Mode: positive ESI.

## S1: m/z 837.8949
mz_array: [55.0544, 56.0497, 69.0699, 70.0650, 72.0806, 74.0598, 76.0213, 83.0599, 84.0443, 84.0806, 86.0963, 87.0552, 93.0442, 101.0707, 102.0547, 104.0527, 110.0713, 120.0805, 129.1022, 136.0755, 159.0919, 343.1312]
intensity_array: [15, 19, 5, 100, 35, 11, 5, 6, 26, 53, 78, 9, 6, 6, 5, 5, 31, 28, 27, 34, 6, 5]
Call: Low-mass fragments fit 159.0919 C10H11N2+, 136.0755 C8H10NO+, 110.0713 C5H8N3+, 102.0547 C4H8NO2+, 101.0707 C4H9N2O+, 93.0442 C5H5N2+, 87.0552 C3H7N2O+, 86.0963 C5H12N+, 84.0806 C5H10N+, 84.0443 C4H6NO+, 83.0599 C4H7N2+, 74.0598 C3H8NO+, 72.0806 C4H10N+, 70.0650 C4H8N+, 69.0699 C5H9+, 56.0497 C3H6N+, 55.0544 C4H7+. Possible markers: 136.0755 (tyrosine immonium), 110.0713 (histidine immonium), 86.0963 (leucine or isoleucine immonium). Eluted at 337 s.

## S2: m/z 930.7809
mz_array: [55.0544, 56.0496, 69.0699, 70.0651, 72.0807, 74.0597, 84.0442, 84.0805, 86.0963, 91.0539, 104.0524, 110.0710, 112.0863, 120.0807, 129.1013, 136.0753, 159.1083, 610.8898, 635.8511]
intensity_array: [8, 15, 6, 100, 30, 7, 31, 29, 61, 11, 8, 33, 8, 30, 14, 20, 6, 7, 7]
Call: Low-mass fragments fit 136.0753 C8H10NO+, 112.0863 C5H10N3+, 110.0710 C5H8N3+, 91.0539 C7H7+, 86.0963 C5H12N+, 84.0805 C5H10N+, 84.0442 C4H6NO+, 74.0597 C3H8NO+, 72.0807 C4H10N+, 70.0651 C4H8N+, 69.0699 C5H9+, 56.0496 C3H6N+, 55.0544 C4H7+. Possible markers: 136.0753 (tyrosine immonium), 110.0710 (histidine immonium), 86.0963 (leucine or isoleucine immonium). Eluted at 340 s.

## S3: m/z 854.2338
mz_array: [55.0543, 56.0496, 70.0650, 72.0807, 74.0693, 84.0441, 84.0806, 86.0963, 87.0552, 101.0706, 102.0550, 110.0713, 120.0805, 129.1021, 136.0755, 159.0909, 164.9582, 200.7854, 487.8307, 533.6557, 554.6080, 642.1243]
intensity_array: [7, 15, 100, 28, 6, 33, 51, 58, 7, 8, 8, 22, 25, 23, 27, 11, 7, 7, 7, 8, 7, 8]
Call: Low-mass fragments fit 159.0909 C10H11N2+, 136.0755 C8H10NO+, 110.0713 C5H8N3+, 102.0550 C4H8NO2+, 101.0706 C4H9N2O+, 87.0552 C3H7N2O+, 86.0963 C5H12N+, 84.0806 C5H10N+, 84.0441 C4H6NO+, 72.0807 C4H10N+, 70.0650 C4H8N+, 56.0496 C3H6N+, 55.0543 C4H7+. Possible markers: 136.0755 (tyrosine immonium), 110.0713 (histidine immonium), 86.0963 (leucine or isoleucine immonium). Eluted at 342 s.

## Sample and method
Species: Mus musculus
Instrument: Q Exactive
Sample: extract: 70% methanol; genotype: Baat knockout; material: liver
Study: BAAT knockout mouse metabolome
